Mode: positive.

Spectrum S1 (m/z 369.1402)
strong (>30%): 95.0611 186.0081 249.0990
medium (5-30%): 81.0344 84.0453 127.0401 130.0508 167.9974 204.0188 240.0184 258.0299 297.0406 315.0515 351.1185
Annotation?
Tentative composition C15H21N4O7+. This ion alone may not settle the call. Eluted at 3.0 min.
Annotated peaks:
  81.0344: C5H5O+
  84.0453: C4H6NO+
  95.0611: C5H7N2+
  127.0401: C6H7O3+
  130.0508: C5H8NO3+

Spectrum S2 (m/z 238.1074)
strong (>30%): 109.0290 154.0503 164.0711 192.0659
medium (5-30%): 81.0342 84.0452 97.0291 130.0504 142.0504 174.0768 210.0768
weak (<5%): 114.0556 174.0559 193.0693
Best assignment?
Ion C12H16NO4+, likely [M+H]+ of C12H15NO4; structure open. Eluted at 3.0 min.
Annotated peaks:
  81.0342: C5H5O+
  84.0452: C4H6NO+
  97.0291: C5H5O2+
  109.0290: C6H5O2+
  114.0556: C5H8NO2+
  130.0504: C5H8NO3+
  142.0504: C6H8NO3+
  154.0503: C7H8NO3+
  164.0711: C9H10NO2+
  174.0768: C7H12NO4+
  192.0659: C10H10NO3+
  210.0768: C10H12NO4+

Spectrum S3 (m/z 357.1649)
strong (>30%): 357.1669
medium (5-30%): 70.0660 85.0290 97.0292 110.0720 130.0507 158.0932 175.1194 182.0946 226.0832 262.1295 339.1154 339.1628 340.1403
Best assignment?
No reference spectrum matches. No confident formula. Losses from the precursor: NH3 to 340.1403. Low-mass fragments fit 158.0932 C6H12N3O2+, 130.0507 C5H8NO3+, 110.0720 C5H8N3+, 97.0292 C5H5O2+, 85.0290 C4H5O2+, 70.0660 C4H8N+. Possible markers: 110.0720 (histidine immonium), 70.0660 (proline immonium). Eluted at 3.0 min.

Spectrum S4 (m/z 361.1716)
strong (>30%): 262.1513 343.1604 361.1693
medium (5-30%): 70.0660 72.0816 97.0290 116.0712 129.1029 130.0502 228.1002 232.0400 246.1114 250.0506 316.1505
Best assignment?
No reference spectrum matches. No confident formula. Low-mass fragments fit 130.0502 C5H8NO3+, 129.1029 C6H13N2O+, 116.0712 C5H10NO2+, 97.0290 C5H5O2+, 72.0816 C4H10N+, 70.0660 C4H8N+. Possible markers: 70.0660 (proline immonium). Eluted at 3.0 min.

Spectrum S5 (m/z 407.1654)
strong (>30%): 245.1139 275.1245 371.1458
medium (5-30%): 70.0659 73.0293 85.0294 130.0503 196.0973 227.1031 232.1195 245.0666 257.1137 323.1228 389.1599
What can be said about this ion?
Ion C16H27N2O10+, likely [M+H]+ of C16H26N2O10; structure open. Eluted at 3.0 min.
Annotated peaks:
  70.0659: C4H8N+
  73.0293: C3H5O2+
  85.0294: C4H5O2+
  130.0503: C5H8NO3+
  196.0973: C10H14NO3+
  227.1031: C10H15N2O4+
  232.1195: C10H18NO5+
  245.0666: C10H13O7+
  245.1139: C10H17N2O5+
  257.1137: C11H17N2O5+
  275.1245: C11H19N2O6+
  371.1458: C16H23N2O8+

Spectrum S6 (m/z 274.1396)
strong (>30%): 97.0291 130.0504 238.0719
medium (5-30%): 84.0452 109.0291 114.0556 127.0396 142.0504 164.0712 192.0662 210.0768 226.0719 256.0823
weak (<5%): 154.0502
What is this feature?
Tentative composition C11H20N3O5+. This ion alone may not settle the call. Eluted at 3.0 min.
Annotated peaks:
  84.0452: C4H6NO+
  97.0291: C5H5O2+
  109.0291: C6H5O2+
  114.0556: C5H8NO2+
  127.0396: C6H7O3+
  130.0504: C5H8NO3+
  142.0504: C6H8NO3+
  154.0502: C7H8NO3+
  164.0712: C9H10NO2+
  192.0662: C10H10NO3+
  210.0768: C10H12NO4+

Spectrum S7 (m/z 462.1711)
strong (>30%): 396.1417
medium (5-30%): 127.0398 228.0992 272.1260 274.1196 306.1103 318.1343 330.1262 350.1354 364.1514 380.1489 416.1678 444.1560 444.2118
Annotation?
Tentative composition C18H28N3O11+. This ion alone may not settle the call. Eluted at 3.0 min.
Annotated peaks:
  127.0398: C6H7O3+
  228.0992: C9H14N3O4+
  272.1260: C11H18N3O5+
  306.1103: C16H18O6+•
  318.1343: C17H20NO5+
  350.1354: C16H20N3O6+
  364.1514: C17H22N3O6+
  396.1417: C17H22N3O8+
  416.1678: C17H26N3O9+

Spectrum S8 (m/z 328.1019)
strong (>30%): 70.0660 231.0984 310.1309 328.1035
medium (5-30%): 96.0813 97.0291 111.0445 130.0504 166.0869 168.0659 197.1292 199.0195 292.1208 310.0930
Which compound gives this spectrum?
Tentative composition C14H18NO8+. The call may need more than this one scan. Eluted at 3.0 min.
Ranked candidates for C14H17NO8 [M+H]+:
  31% O=C(O)CCC(NC(Cc1ccc(O)c(O)c1)C(=O)O)C(=O)O
  69% none of these
Annotated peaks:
  70.0660: C4H8N+
  96.0813: C6H10N+
  97.0291: C5H5O2+
  111.0445: C6H7O2+
  130.0504: C5H8NO3+
  166.0869: C9H12NO2+
  168.0659: C8H10NO3+
  310.0930: C14H16NO7+
  328.1035: C14H18NO8+ (precursor)

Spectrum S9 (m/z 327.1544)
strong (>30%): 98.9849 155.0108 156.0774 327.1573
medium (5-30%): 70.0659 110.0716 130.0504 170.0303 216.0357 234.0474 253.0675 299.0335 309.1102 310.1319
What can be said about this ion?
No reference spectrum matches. No confident formula. Low-mass fragments fit 156.0774 C6H10N3O2+, 130.0504 C5H8NO3+, 110.0716 C5H8N3+, 70.0659 C4H8N+. Possible markers: 110.0716 (histidine immonium), 70.0659 (proline immonium). Eluted at 3.0 min.

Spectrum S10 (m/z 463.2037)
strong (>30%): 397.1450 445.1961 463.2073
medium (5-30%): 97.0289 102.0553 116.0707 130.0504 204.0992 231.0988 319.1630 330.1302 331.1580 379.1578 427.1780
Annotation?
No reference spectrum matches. No confident formula. Losses from the precursor: H2O to 445.1961. Low-mass fragments fit 130.0504 C5H8NO3+, 116.0707 C5H10NO2+, 102.0553 C4H8NO2+, 97.0289 C5H5O2+. Eluted at 3.0 min.

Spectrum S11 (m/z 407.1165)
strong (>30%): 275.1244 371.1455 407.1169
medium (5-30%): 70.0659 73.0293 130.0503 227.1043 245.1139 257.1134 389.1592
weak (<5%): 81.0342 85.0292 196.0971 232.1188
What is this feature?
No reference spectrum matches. No confident formula. Low-mass fragments fit 130.0503 C5H8NO3+, 85.0292 C4H5O2+, 81.0342 C5H5O+, 73.0293 C3H5O2+, 70.0659 C4H8N+. Eluted at 3.0 min.

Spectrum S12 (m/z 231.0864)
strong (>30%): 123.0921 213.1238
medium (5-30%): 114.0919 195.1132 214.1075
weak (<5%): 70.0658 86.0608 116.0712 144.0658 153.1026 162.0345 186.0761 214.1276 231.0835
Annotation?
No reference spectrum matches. No confident formula. Low-mass fragments fit 123.0921 C7H11N2+. Eluted at 3.0 min.

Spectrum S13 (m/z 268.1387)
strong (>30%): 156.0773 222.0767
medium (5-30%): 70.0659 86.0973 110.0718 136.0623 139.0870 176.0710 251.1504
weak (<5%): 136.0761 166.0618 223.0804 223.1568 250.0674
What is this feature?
Tentative composition C10H22NO7+. This ion alone may not settle the call. Eluted at 3.0 min.

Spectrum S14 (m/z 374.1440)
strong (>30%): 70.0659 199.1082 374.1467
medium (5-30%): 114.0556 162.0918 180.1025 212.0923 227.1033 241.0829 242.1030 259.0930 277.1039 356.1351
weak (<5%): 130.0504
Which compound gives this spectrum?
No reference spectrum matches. No confident formula. Losses from the precursor: H2O to 356.1351, C5H8O4 to 242.1030. Low-mass fragments fit 114.0556 C5H8NO2+, 70.0659 C4H8N+. Possible markers: 70.0659 (proline immonium). Eluted at 3.0 min.

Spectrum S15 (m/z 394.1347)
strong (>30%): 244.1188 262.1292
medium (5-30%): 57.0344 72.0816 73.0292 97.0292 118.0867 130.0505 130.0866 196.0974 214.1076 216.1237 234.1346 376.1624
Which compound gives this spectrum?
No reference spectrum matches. Ranked ion formulas (unconfirmed): C15H24NO11+ (score 0.71, explains 84%). If C15H24NO11+: assigned ions: 262.1292 C11H20NO6+, 244.1188 C11H18NO5+, 234.1346 C10H20NO5+, 216.1237 C10H18NO4+, 214.1076 C10H16NO4+, 196.0974 C10H14NO3+, 97.0292 C5H5O2+, 73.0292 C3H5O2+, 57.0344 C3H5O+. Eluted at 3.0 min.

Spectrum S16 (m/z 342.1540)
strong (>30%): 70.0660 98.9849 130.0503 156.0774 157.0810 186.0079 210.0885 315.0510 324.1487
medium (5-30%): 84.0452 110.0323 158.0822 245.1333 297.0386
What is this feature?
Tentative composition C16H24NO7+. Eluted at 3.0 min.

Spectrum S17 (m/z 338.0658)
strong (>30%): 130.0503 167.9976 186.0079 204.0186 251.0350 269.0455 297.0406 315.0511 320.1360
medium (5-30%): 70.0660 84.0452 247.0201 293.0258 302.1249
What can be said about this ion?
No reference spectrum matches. No confident formula. Low-mass fragments fit 130.0503 C5H8NO3+, 84.0452 C4H6NO+, 70.0660 C4H8N+. Possible markers: 84.0452 (glutamate or glutamine fragment), 70.0660 (proline immonium). Eluted at 3.0 min.

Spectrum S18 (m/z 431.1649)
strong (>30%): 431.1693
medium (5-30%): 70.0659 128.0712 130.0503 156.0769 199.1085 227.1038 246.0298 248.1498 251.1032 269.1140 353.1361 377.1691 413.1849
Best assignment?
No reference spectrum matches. No confident formula. Losses from the precursor: C6H10O5 to 269.1140, C6H12O6 to 251.1032. Low-mass fragments fit 156.0769 C6H10N3O2+, 130.0503 C5H8NO3+, 128.0712 C6H10NO2+, 70.0659 C4H8N+. Possible markers: 70.0659 (proline immonium). Eluted at 3.0 min.

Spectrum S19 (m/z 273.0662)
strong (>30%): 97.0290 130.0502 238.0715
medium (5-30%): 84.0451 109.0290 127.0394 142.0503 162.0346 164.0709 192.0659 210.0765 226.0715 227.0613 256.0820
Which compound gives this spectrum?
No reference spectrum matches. No confident formula. Low-mass fragments fit 142.0503 C6H8NO3+, 130.0502 C5H8NO3+, 97.0290 C5H5O2+, 84.0451 C4H6NO+. Eluted at 3.0 min.

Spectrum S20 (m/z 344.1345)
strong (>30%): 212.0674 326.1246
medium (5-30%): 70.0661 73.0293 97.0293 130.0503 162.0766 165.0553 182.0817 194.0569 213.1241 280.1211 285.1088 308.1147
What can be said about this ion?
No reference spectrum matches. No confident formula. Losses from the precursor: H2O to 326.1246, 2 H2O to 308.1147, CH2O2 + H2O to 280.1211, C6H10O5 to 182.0817. Low-mass fragments fit 130.0503 C5H8NO3+, 97.0293 C5H5O2+, 73.0293 C3H5O2+. Eluted at 3.0 min.

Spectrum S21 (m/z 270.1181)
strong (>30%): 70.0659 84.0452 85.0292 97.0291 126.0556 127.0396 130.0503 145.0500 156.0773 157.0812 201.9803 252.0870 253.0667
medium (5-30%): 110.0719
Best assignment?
Tentative composition C9H20NO8+. Eluted at 3.0 min.
Annotated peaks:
  70.0659: C4H8N+
  84.0452: C4H6NO+
  85.0292: C4H5O2+
  97.0291: C5H5O2+
  126.0556: C6H8NO2+
  127.0396: C6H7O3+
  130.0503: C5H8NO3+
  145.0500: C6H9O4+

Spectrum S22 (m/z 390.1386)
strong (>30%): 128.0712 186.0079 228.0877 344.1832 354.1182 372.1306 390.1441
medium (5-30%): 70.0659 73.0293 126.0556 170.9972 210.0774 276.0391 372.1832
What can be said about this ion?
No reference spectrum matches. No confident formula. Losses from the precursor: H2O to 372.1306, C6H10O5 to 228.0877, C6H12O6 to 210.0774. Low-mass fragments fit 128.0712 C6H10NO2+, 126.0556 C6H8NO2+, 73.0293 C3H5O2+, 70.0659 C4H8N+. Possible markers: 70.0659 (proline immonium). Eluted at 3.0 min.

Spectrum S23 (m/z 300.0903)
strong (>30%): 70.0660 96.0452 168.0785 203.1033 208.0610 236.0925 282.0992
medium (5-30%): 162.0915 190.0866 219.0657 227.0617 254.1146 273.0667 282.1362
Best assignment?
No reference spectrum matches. Ranked ion formulas (unconfirmed): C13H18NO5S+ (score 0.33, explains 71%). Low-mass fragments fit 96.0452 C5H6NO+, 70.0660 C4H8N+. Possible markers: 70.0660 (proline immonium). Eluted at 3.0 min.

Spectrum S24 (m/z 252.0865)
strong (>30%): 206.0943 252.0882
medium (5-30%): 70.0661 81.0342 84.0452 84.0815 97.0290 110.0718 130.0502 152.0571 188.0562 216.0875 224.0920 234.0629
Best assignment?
Ion formula C12H14NO5+; adduct and structure open. Eluted at 3.0 min.

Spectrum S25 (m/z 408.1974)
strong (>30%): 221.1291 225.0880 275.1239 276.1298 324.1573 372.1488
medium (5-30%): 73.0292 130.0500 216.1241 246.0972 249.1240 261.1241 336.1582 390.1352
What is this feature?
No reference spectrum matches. No confident formula. Low-mass fragments fit 130.0500 C5H8NO3+, 73.0292 C3H5O2+. Eluted at 3.0 min.

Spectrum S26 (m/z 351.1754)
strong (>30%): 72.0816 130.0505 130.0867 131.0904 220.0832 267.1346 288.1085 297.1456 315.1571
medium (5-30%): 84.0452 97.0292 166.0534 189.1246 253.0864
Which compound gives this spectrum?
Ion C14H27N2O8+, likely [M+H]+ of C14H26N2O8; structure open. Eluted at 3.0 min.
Annotated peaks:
  72.0816: C4H10N+
  84.0452: C4H6NO+
  97.0292: C5H5O2+
  130.0505: C5H8NO3+
  130.0867: C6H12NO2+
  166.0534: C11H6N2+•
  189.1246: C8H17N2O3+
  220.0832: C8H14NO6+
  267.1346: C13H19N2O4+
  288.1085: C12H18NO7+
  297.1456: C14H21N2O5+
  315.1571: C14H23N2O6+

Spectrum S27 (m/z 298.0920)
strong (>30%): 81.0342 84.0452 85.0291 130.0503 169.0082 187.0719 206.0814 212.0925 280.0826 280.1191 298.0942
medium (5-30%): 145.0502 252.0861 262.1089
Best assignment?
Tentative composition C13H16NO7+. Eluted at 3.0 min.
Annotated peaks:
  81.0342: C5H5O+
  84.0452: C4H6NO+
  85.0291: C4H5O2+
  130.0503: C5H8NO3+
  145.0502: C6H9O4+
  206.0814: C11H12NO3+
  212.0925: C10H14NO4+
  280.0826: C13H14NO6+
  298.0942: C13H16NO7+ (precursor)

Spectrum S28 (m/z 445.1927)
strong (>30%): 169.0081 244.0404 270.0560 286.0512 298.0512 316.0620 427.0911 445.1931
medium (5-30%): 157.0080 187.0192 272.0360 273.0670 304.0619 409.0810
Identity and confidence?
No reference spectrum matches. No confident formula. Eluted at 3.0 min.

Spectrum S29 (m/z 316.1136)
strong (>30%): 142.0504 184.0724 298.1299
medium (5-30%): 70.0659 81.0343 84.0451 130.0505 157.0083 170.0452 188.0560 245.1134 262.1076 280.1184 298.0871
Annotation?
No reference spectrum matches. No confident formula. Losses from the precursor: C5H8O4 to 184.0724. Low-mass fragments fit 142.0504 C6H8NO3+, 130.0505 C5H8NO3+, 84.0451 C4H6NO+, 81.0343 C5H5O+, 70.0659 C4H8N+. Eluted at 3.0 min.

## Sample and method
Source given for the study: cereal vinegar sediment (food)
Acquired on: Q Exactive HF-X
Study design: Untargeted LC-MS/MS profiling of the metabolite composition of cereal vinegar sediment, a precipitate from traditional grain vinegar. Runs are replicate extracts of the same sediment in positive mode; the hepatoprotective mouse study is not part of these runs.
Extract: 80% methanol
Method: positive mode, HSS T3, Q Exactive HF-X
Material: cereal vinegar sediment
Dataset: LC-MS raw data for cereal vinegar sediments
Keywords: cereal vinegar sediment, LC-MS
